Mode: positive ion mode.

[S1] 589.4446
strong (>30%): 115.112 [C7H15O+] 117.091 [C6H13O2+] 173.152 175.132 233.174 [C12H25O4+]
medium (5-30%): 86.059 199.171 227.200 [C14H27O2+] 231.188 587.402
Interpretation: Best ion formula, uncertain: C36H61O6+. This scan alone may not settle the call. Retention 8.7 min.

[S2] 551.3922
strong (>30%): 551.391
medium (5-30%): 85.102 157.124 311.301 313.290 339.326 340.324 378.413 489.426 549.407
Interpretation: No confident match or formula. Retention 8.7 min.

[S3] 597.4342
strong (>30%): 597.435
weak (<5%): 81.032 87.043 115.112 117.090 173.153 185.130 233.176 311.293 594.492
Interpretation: Best ion formula, uncertain: C32H62NaO8+. This ion alone may not settle the call. Retention 8.7 min.

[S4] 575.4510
strong (>30%): 199.169 [C12H23O2+] 227.200 [C14H27O2+]
medium (5-30%): 171.138 [C10H19O2+] 175.138 200.172 228.206 255.236 311.296 312.291 572.435
Interpretation: Best ion formula, uncertain: C32H63O8+. This scan alone may not settle the call. Retention 8.7 min.

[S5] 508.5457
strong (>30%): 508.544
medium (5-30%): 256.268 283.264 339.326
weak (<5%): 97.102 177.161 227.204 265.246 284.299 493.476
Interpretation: Best ion formula, uncertain: C34H70NO+. This scan alone may not settle the call. Retention 8.7 min.

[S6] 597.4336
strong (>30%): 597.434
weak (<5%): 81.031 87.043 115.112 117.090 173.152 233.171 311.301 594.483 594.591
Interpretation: Best ion formula, uncertain: C32H62NaO8+. This ion alone may not settle the call. Retention 8.7 min.

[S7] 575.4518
strong (>30%): 171.139 199.169 [C12H23O2+] 227.200 [C14H27O2+] 311.298
medium (5-30%): 200.176 255.232 [C16H31O2+] 334.246 352.251 557.452 573.402
Interpretation: Best ion formula, uncertain: C32H63O8+. Retention 8.7 min.

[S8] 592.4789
strong (>30%): 115.112 [C7H15O+] 117.091 [C6H13O2+] 171.138 [C10H19O2+] 175.132 [C9H19O3+] 199.171 227.200 [C14H27O2+] 255.232 [C16H31O2+] 310.312 311.296 592.477 [C32H66NO8+ precursor]
Interpretation: Best ion formula, uncertain: C32H66NO8+. This scan alone may not settle the call. Retention 8.7 min.

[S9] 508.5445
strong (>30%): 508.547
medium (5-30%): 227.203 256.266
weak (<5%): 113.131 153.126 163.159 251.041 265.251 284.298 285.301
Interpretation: Best ion formula, uncertain: C34H70NO+. This scan alone may not settle the call. Retention 8.7 min.

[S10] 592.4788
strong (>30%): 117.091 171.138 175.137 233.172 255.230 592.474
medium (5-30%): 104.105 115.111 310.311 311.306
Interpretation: Best ion formula, uncertain: C32H66NO8+. This scan alone may not settle the call. Retention 8.7 min.

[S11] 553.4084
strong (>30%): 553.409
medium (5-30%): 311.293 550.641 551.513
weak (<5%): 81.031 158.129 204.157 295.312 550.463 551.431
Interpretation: Best ion formula, uncertain: C30H58NaO7+. This scan alone may not settle the call. Retention 8.8 min.

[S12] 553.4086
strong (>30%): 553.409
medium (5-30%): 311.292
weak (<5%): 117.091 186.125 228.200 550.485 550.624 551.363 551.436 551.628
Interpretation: Best ion formula, uncertain: C30H58NaO7+. This scan alone may not settle the call. Retention 8.8 min.

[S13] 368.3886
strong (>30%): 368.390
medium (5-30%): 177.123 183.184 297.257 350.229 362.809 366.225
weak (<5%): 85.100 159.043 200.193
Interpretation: Best ion formula, uncertain: C24H50NO+. This scan alone may not settle the call. Retention 8.9 min.

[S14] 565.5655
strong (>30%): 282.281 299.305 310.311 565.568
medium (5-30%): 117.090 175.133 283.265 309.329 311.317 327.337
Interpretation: Best ion formula, uncertain: C36H73N2O2+. This scan alone may not settle the call. Retention 8.9 min.

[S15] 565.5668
strong (>30%): 282.279 [C18H36NO+] 310.310 [C20H40NO+] 565.565 [C36H73N2O2+ precursor]
medium (5-30%): 117.092 175.130 233.177 283.281 309.329 327.338 562.320
Interpretation: Best ion formula, uncertain: C36H73N2O2+. Retention 9.0 min.
Candidates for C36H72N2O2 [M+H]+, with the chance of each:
- N-[2-(hexadecanoylamino)ethyl]octadecanamide, CCCCCCCCCCCCCCCCCC(=O)NCCNC(=O)CCCCCCCCCCCCCCC: 0.21
- N-[4-(hexadecanoylamino)butyl]hexadecanamide, CCCCCCCCCCCCCCCC(=O)NCCCCNC(=O)CCCCCCCCCCCCCCC: 0.16
- not listed: 0.63

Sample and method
Species: Homo sapiens
MS platform: maXis impact HD
Run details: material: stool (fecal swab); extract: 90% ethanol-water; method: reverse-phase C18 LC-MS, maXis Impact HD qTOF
Project: American Gut Phase 1 - Metabolomics
Repository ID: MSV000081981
